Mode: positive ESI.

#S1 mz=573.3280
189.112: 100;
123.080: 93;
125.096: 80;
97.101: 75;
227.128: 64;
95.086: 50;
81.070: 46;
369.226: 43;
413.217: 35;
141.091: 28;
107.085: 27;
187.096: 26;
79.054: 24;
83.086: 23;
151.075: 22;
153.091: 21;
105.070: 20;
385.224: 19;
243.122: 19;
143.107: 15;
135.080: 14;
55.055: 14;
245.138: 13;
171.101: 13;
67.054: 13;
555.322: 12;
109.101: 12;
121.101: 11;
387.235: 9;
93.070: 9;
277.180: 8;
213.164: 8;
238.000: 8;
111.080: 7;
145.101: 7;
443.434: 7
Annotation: Low-mass fragments fit 125.096 C8H13O+, 123.080 C8H11O+, 97.101 C7H13+. Ranked ion formulas (unconfirmed): C30H45N4O7+ (score 0.21, explains 100%); C29H49O11+ (score 0.10, explains 96%). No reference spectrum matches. Retention 5.4 min.

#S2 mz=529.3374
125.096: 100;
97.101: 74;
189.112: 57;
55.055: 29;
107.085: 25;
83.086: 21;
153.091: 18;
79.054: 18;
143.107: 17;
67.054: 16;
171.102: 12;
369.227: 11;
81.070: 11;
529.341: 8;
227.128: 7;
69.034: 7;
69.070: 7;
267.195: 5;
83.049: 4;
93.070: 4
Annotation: Tentative composition C28H49O9+. This ion alone may not settle the call. Retention 5.4 min.

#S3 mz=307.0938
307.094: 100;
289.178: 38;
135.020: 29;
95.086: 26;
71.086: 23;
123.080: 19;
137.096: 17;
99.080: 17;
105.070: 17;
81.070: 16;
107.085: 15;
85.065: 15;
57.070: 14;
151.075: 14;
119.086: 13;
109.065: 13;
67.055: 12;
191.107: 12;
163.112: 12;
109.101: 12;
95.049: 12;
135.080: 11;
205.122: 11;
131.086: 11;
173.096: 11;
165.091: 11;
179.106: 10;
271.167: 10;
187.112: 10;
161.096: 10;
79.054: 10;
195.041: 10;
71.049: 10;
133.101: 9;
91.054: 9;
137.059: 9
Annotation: Fragment formulas: 123.080 C8H11O+, 95.086 C7H11+, 71.086 C5H11+. Ion C17H16NaO4+, likely [M+Na]+ of C17H16O4; structure open. Retention 5.4 min.

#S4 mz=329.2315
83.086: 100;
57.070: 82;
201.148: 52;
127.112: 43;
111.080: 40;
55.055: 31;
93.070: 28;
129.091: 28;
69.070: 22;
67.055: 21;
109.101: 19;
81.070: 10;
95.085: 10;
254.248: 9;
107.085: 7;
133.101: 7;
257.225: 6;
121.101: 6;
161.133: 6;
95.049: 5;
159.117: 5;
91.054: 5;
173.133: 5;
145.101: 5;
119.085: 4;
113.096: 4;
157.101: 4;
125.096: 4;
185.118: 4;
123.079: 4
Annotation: Main product ions: 201.148 C11H21O3+, 83.086 C6H11+, 57.070 C4H9+. Tentative composition C18H33O5+. Retention 5.5 min.

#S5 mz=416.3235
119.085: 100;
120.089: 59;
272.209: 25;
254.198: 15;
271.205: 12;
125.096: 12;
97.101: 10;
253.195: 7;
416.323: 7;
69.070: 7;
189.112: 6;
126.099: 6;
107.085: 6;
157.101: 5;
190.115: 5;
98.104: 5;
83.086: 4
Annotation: Composition C27H43O3+; not identified further. The selected precursor is its M+1 isotope peak. Retention 5.6 min.

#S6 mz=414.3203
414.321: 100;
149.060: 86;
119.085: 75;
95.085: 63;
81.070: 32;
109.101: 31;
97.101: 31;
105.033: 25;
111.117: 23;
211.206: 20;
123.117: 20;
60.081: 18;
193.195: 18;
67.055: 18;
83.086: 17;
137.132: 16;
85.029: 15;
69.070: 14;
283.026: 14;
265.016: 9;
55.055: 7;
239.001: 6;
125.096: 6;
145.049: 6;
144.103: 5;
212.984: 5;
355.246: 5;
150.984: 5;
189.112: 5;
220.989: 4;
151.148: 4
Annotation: Main product ions: 149.060 C9H9O2+, 119.085 C9H11+, 109.101 C8H13+, 97.101 C7H13+, 95.085 C7H11+, 81.070 C6H9+. Composition C23H44NO5+; not identified further. Retention 5.8 min.

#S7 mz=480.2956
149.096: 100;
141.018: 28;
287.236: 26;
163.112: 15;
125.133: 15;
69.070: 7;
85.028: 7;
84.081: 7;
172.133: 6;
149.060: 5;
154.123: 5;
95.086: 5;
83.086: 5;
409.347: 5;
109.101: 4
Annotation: Main product ions: 287.236 C20H31O+, 149.096 C10H13O+, 141.018 C6H5O4+. Ion C26H42NO7+, likely [M+NH4]+ of C26H38O7; structure open. Retention 6.0 min.

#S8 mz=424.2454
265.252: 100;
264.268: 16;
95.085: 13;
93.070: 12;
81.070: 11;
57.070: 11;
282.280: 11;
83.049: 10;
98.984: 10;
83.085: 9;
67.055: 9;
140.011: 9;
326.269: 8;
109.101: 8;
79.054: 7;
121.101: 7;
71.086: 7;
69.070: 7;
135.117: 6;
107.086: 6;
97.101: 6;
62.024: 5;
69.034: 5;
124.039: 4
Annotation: Tentative composition C24H35NNaO4+. This ion alone may not settle the call. Retention 6.0 min.

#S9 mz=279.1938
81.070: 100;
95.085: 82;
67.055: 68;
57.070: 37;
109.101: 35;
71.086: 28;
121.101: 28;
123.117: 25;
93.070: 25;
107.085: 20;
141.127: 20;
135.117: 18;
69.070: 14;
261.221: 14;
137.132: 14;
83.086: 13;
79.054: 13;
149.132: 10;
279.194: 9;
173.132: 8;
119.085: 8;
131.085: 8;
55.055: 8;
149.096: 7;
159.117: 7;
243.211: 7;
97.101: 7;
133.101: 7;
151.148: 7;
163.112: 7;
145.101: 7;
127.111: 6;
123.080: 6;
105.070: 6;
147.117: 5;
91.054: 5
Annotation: Tentative composition C15H28NaO3+. This ion alone may not settle the call. Retention 6.1 min.

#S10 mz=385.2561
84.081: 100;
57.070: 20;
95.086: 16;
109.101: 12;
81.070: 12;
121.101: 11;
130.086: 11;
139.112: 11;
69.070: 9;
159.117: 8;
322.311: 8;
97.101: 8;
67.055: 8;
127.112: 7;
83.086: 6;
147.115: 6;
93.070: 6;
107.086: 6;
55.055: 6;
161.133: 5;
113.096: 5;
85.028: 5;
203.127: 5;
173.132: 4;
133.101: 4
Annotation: Low-mass fragments fit 95.086 C7H11+, 84.081 C5H10N+, 57.070 C4H9+. No confident formula. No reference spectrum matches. Retention 6.2 min.

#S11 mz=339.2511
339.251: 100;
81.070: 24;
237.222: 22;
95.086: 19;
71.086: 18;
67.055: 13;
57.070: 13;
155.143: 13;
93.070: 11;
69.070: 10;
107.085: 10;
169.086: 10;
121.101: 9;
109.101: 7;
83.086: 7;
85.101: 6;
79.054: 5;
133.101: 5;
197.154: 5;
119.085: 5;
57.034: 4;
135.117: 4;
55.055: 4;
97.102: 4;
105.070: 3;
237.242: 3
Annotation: Tentatively the lipid MG 15:0 (C18H36O4, [M+Na]+). This ion alone may not settle the call. Retention 6.2 min.

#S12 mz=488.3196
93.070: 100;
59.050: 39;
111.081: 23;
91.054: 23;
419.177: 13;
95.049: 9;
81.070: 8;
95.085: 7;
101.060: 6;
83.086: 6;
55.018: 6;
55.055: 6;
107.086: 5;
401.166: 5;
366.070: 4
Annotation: Low-mass fragments fit 111.081 C7H11O+, 93.070 C7H9+, 91.054 C7H7+. No confident formula. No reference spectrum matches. Retention 6.2 min.

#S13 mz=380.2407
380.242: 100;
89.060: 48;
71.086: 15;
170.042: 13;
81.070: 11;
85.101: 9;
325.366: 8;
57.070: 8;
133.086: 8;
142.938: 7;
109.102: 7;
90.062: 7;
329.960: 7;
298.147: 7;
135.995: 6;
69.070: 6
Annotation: Tentative composition C19H35NNaO5+. This ion alone may not settle the call. Retention 6.3 min.

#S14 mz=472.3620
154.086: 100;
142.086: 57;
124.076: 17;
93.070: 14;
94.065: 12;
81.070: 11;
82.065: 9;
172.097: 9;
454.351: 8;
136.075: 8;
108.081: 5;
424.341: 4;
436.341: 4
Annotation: Tentatively the lipid Cer 26:2;O5 (C26H49NO6, [M+H]+). Retention 6.4 min.

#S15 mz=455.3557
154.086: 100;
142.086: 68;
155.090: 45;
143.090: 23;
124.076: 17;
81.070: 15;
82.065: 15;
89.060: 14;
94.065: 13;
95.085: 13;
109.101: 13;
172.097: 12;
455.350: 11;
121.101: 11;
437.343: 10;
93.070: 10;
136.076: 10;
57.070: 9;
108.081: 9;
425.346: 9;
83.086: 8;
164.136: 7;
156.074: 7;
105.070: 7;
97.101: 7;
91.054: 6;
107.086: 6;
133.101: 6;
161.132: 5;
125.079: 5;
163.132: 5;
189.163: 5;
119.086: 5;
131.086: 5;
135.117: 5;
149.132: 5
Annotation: Low-mass fragments fit 154.086 C8H12NO2+, 142.086 C7H12NO2+, 124.076 C7H10NO+. No confident formula. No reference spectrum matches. Retention 6.4 min.

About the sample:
Source given for the study: environmental samples
Instrument: Q Exactive
Sample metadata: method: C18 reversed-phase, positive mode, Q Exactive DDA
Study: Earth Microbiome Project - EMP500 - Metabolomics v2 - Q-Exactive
